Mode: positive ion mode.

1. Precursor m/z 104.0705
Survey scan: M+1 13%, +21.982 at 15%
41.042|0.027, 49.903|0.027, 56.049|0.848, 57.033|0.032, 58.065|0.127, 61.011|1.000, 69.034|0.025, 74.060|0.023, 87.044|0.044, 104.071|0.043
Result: Likely formula C4H9NO2 ([M+H]+, ion C4H10NO2+). tR 7.4 min. CE 50.

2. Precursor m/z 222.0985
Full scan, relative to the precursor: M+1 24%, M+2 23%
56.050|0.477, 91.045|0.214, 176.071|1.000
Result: Ion formula C8H17N2O3S+; adduct and structure open. What was isolated is the M+1 isotope of that ion. tR 7.4 min. CE 50.

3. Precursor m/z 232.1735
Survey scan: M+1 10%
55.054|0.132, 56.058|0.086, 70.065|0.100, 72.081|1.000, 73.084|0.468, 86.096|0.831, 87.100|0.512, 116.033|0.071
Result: Tentatively ValylIsoleucine, CCC(C)C(NC(=O)C(N)C(C)C)C(=O)O or a related isomer (C11H22N2O3, [M+H]+). What was isolated is the M+1 isotope of that ion. tR 7.4 min. CE 50.

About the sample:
Organism or sample type: Escherichia coli
Mass spectrometer: Thermo Orbitrap Exploris 240
Material: culture supernatant
Strain: clinical isolate
Dose: 4x MIC
Time: 2 h
Project: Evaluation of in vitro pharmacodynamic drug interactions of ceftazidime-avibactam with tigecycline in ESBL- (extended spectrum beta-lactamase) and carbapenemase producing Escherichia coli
